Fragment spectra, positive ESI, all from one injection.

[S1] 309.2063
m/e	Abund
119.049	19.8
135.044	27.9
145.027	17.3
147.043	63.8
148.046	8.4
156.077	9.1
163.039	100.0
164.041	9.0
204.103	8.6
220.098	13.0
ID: Tentative composition C18H29O4+. This ion alone may not settle the call. Estimated probability 0.64. Observed at 269 s.

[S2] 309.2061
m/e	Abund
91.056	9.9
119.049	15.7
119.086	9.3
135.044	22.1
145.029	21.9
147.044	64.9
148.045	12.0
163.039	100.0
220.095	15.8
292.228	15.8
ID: Tentative composition C18H29O4+. This ion alone may not settle the call. Estimated probability 0.68. Observed at 278 s.

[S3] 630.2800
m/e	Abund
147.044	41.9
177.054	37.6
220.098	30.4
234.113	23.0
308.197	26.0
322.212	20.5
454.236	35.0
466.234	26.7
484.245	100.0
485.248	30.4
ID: [M+H]+ of C35H39N3O8; a weak lead is COc1cc(C=CC(=O)NCCCN(CCCCNC(=O)C=Cc2ccc(O)cc2)C(=O)C=Cc2ccc(O)c(O)c2)ccc1O or something close to it. Likely class: Cinnamic acids and derivatives. Estimated probability 0.52. Observed at 280 s.
Ranked candidates for C35H39N3O8 [M+H]+: 0.30 COc1cc(C=CC(=O)NCCCCN(CCCNC(=O)C=Cc2ccc(O)cc2)C(=O)C=Cc2ccc(O)c(O)c2)ccc1O | 0.23 COc1cc(C=CC(=O)NCCCN(CCCCNC(=O)C=Cc2ccc(O)cc2)C(=O)C=Cc2ccc(O)c(O)c2)ccc1O | 0.47 other

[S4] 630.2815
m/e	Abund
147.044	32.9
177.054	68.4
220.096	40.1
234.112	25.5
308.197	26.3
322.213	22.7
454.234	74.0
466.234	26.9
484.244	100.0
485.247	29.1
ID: [M+H]+ of C35H39N3O8; a weak lead is COc1cc(C=CC(=O)NCCCN(CCCCNC(=O)C=Cc2ccc(O)cc2)C(=O)C=Cc2ccc(O)c(O)c2)ccc1O or something close to it. Estimated probability 0.52. Observed at 285 s.
Ranked candidates for C35H39N3O8 [M+H]+: 0.30 COc1cc(C=CC(=O)NCCCCN(CCCNC(=O)C=Cc2ccc(O)cc2)C(=O)C=Cc2ccc(O)c(O)c2)ccc1O | 0.23 COc1cc(C=CC(=O)NCCCN(CCCCNC(=O)C=Cc2ccc(O)cc2)C(=O)C=Cc2ccc(O)c(O)c2)ccc1O | 0.47 other

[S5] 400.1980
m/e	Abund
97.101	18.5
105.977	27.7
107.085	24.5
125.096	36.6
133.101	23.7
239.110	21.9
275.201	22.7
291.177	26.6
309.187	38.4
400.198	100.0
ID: By mass alone: 133.101 C10H13+, 107.085 C8H11+, 97.101 C7H13+. Observed at 308 s.

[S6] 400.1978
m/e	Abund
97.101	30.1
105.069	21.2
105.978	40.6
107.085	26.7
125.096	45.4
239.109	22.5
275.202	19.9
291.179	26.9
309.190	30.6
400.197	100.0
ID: By mass alone: 125.096 C8H13O+, 107.085 C8H11+, 97.101 C7H13+. Observed at 309 s.

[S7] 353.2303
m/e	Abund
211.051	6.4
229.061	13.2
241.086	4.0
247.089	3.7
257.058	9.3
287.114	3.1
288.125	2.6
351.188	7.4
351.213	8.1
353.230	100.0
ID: Tentative composition C18H34NaO5+. This scan alone may not settle the call. Observed at 310 s.

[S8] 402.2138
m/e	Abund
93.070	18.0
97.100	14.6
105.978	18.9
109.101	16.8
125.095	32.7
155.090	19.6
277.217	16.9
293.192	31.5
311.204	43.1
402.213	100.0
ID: By mass alone: 109.101 C8H13+, 97.100 C7H13+, 93.070 C7H9+. Observed at 320 s.

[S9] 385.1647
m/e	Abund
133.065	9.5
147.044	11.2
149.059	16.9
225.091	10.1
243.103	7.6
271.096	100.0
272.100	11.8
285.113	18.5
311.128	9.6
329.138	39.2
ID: Tentative composition C22H25O6+. Estimated probability 0.54. Observed at 326 s.
Ranked candidates for C22H24O6 [M+H]+: 0.23 CCCC=CC(=O)OC(CC=C(C)C)C1=CC(=O)c2c(O)ccc(O)c2C1=O | 0.13 CCC=CCC(=O)OC(CC=C(C)C)C1=CC(=O)c2c(O)ccc(O)c2C1=O | 0.64 other

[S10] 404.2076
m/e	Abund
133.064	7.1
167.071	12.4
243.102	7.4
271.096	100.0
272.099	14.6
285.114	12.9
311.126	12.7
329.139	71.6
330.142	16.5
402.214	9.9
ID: By mass alone: 167.071 C9H11O3+. Tentative formulas, best first: C22H30NO6+ (score 0.46, explains 70%). Observed at 326 s.

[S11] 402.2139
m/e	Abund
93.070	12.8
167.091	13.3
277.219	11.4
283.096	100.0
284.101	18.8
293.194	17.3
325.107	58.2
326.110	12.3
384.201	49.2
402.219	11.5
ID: By mass alone: 93.070 C7H9+. Observed at 347 s.

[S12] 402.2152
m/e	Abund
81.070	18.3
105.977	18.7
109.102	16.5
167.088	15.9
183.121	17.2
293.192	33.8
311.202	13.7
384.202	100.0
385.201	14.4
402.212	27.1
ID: By mass alone: 81.070 C6H9+. Observed at 351 s.

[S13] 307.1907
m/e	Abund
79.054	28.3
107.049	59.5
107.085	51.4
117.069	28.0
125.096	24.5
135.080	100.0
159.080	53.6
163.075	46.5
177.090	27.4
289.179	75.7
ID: Mass differences fit H2O to 289.179. A weak lead: FA 18:5;O2, C18H26O4, [M+H]+. Estimated probability 0.65. Observed at 355 s.

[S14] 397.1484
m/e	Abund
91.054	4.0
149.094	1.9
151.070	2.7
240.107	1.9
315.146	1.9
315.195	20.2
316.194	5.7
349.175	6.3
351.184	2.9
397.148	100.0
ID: By mass alone: 91.054 C7H7+. Observed at 364 s.

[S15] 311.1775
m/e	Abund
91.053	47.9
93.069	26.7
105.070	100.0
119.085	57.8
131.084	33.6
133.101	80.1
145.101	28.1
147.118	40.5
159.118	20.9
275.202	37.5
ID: Tentative composition C18H28ClO2+. Estimated probability 0.50. Observed at 380 s.

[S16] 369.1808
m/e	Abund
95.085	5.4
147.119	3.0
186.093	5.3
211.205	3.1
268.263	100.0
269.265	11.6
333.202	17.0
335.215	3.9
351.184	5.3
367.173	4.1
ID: Mass differences fit HCl to 333.202. By mass alone: 95.085 C7H11+. Observed at 380 s.

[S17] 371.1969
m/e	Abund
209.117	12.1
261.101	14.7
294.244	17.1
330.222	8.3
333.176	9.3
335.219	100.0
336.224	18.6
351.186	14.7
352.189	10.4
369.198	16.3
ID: Mass differences fit HCl to 335.219. Tentative composition C18H33ClNaO4+. This scan alone may not settle the call. Observed at 394 s.

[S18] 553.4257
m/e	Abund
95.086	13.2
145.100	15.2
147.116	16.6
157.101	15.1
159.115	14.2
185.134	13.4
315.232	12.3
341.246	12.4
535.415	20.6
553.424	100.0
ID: Mass differences fit H2O to 535.415. Tentative composition C36H57O4+. Estimated probability 0.69. Observed at 404 s.

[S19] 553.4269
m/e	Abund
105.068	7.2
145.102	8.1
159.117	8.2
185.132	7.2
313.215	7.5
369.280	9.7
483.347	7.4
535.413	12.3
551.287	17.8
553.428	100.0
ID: No confident match or formula. Observed at 405 s.

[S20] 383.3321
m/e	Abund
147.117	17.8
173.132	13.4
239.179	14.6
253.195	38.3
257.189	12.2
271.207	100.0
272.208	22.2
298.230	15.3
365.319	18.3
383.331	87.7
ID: Tentative composition C27H43O+. Observed at 451 s.

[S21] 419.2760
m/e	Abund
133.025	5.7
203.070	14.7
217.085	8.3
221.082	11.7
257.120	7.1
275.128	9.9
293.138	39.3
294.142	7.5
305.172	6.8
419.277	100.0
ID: Composition C23H40NaO5+; not identified further. This scan alone may not settle the call. Observed at 460 s.

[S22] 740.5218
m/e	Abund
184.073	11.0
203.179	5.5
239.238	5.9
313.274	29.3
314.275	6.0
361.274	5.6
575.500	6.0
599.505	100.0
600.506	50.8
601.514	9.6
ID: Composition C41H75NO8P+; not identified further. This scan alone may not settle the call. Observed at 552 s.

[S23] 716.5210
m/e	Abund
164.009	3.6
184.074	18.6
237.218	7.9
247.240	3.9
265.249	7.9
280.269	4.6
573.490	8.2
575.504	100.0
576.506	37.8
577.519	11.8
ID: Composition C39H75NO8P+; not identified further. Likely class: Glycerophospholipids. This scan alone may not settle the call. Estimated probability 0.93. Observed at 552 s.

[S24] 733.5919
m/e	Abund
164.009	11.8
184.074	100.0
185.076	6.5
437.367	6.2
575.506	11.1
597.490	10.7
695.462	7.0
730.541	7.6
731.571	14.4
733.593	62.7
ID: Tentative composition C41H83NO7P+. Likely class: Glycerophospholipids. The selected precursor is its M+1 isotope peak. Estimated probability 0.88. Observed at 571 s.

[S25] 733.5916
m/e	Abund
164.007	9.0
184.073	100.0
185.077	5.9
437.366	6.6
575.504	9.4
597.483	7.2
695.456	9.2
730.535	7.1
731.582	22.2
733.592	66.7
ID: Tentative composition C41H83NO7P+. The selected precursor is its M+1 isotope peak. Estimated probability 0.85. Observed at 574 s.

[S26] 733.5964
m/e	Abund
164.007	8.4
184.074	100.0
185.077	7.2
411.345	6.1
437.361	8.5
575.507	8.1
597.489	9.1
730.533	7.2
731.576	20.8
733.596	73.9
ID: Tentative composition C41H83NO7P+. The selected precursor is its M+1 isotope peak. Estimated probability 0.77. Observed at 575 s.

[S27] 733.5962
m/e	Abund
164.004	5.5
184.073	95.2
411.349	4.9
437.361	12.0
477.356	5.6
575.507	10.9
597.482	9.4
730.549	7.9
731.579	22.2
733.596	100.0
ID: Tentative composition C41H83NO7P+. The selected precursor is its M+1 isotope peak. Estimated probability 0.78. Observed at 579 s.

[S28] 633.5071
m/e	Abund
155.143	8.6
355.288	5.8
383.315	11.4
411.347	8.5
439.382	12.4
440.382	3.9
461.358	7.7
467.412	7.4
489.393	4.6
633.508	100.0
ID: Composition C37H70NaO6+; not identified further. Observed at 591 s.

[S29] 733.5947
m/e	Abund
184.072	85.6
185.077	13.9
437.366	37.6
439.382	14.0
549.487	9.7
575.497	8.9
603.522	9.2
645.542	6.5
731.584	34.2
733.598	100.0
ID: Composition C41H83NO7P+; not identified further. The selected precursor is its M+1 isotope peak. Observed at 596 s.

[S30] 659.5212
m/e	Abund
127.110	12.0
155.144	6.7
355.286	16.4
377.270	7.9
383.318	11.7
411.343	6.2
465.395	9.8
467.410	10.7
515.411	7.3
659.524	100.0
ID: Composition C39H72NaO6+; not identified further. This scan alone may not settle the call. Observed at 609 s.

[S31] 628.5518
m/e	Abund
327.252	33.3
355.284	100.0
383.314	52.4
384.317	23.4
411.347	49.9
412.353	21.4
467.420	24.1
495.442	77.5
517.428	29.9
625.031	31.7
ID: Tentative composition C37H74NO6+. This ion alone may not settle the call. Estimated probability 0.84. Observed at 616 s.

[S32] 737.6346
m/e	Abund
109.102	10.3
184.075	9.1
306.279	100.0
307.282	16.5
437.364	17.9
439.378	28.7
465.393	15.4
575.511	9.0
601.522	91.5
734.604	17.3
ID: Not annotated. Observed at 618 s.

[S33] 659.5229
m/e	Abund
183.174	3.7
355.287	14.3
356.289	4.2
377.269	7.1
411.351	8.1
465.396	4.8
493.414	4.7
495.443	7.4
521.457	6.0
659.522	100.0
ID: Composition C39H72NaO6+; not identified further. This scan alone may not settle the call. Observed at 619 s.

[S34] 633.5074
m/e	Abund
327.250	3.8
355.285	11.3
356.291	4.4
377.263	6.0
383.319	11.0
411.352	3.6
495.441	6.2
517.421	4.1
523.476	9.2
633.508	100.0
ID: Composition C37H70NaO6+; not identified further. This scan alone may not settle the call. Observed at 633 s.

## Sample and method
Source given for the study: food metagenome
Acquired on: maXis
Extract: ethanol
Material: food and beverage
Method: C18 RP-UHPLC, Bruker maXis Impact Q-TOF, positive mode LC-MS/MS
Data set: Global Foodomics dataset 3500
